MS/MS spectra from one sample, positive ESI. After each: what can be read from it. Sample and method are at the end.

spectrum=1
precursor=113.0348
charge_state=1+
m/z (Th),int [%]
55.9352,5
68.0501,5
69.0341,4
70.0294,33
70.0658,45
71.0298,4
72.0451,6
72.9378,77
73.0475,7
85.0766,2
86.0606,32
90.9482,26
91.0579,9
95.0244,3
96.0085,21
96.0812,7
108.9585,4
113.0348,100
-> Ion formula probably C4H5N2O2+. Some main peaks are unassigned, so the spectrum may be mixed. It comes off at 0.3 min.

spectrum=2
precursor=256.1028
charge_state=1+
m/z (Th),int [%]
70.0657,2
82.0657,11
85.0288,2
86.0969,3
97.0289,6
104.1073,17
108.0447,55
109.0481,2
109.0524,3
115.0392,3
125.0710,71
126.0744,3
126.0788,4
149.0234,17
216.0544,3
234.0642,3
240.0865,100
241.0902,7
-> Ion formula C8H18NO8+; adduct and structure open. This scan alone may not settle the call. Some main peaks are unassigned, so the spectrum may be mixed. It comes off at 0.4 min.

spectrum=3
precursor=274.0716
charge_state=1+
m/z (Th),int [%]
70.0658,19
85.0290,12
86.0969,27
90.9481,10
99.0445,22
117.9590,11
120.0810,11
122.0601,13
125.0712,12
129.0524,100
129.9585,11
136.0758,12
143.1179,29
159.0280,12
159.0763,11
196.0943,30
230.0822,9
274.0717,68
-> Small ions: 159.0763 C6H11N2O3+, 136.0758 C8H10NO+, 125.0712 C6H9N2O+, 122.0601 C7H8NO+, 120.0810 C8H10N+, 99.0445 C5H7O2+, 85.0290 C4H5O2+. It comes off at 0.4 min.

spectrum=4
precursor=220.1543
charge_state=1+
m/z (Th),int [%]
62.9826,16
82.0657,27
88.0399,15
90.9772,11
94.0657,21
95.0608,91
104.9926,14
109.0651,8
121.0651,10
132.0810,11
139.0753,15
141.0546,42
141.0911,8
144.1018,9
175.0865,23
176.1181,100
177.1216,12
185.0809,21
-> Ion formula probably C10H22NO4+. This scan alone may not settle the call. Some main peaks are unassigned, so the spectrum may be mixed. It comes off at 0.5 min.

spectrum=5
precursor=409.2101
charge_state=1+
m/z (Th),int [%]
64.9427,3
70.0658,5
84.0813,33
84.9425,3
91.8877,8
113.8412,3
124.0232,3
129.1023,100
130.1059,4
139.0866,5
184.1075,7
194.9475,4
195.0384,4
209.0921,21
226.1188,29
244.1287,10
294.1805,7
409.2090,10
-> Small ions: 139.0866 C7H11N2O+, 129.1023 C6H13N2O+, 84.0813 C5H10N+, 70.0658 C4H8N+. Commonly read as 84.0813 (lysine or pipecolate immonium), though other structures fit. It comes off at 0.5 min.

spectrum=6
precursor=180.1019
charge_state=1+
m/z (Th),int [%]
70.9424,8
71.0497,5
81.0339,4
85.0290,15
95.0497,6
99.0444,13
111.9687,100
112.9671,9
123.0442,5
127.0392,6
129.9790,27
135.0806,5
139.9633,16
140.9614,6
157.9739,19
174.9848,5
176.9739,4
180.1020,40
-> Ion formula probably C10H14NO2+. Some main peaks are unassigned, so the spectrum may be mixed. It comes off at 0.7 min.

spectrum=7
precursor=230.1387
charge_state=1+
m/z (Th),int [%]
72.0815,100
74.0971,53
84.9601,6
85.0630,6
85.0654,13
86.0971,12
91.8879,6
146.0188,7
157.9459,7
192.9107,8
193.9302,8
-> C11H20NO4+; most likely C11H19NO4 as [M+H]+. No structure assigned. Likely class: Carboxylic acids and derivatives. It comes off at 1.1 min.
Peaks:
- 72.0815 = C4H10N+ (loss of C7H10O4)
- 74.0971 = C4H12N+ (loss of C7H8O4)
- 85.0654 = C5H9O+ (loss of C6H11NO3)
- 86.0971 = C5H12N+ (loss of C6H8O4)

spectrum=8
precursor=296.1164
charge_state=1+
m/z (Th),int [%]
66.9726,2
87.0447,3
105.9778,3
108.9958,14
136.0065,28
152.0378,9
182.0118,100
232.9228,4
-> C11H22NO6S+; most likely C11H21NO6S as [M+H]+. No structure assigned. Likely class: Carboxylic acids and derivatives. It comes off at 1.9 min.
Peaks:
- 108.9958 = C2H5O3S+ (loss of C9H17NO3)
- 136.0065 = C3H6NO3S+ (loss of C8H16O3)
- 152.0378 = C4H10NO3S+ (loss of C7H12O3)
- 182.0118 = C4H8NO5S+ (loss of C7H14O)
Chance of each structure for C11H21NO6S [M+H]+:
- CCCCCC(=O)CC(NCCS(=O)(=O)O)C(=O)O (in silico) 0.19
- something else 0.81

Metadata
Sample origin: Homo sapiens
Mass spectrometer: Q Exactive
Study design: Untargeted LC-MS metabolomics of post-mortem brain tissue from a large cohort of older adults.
Material: brain tissue
Title: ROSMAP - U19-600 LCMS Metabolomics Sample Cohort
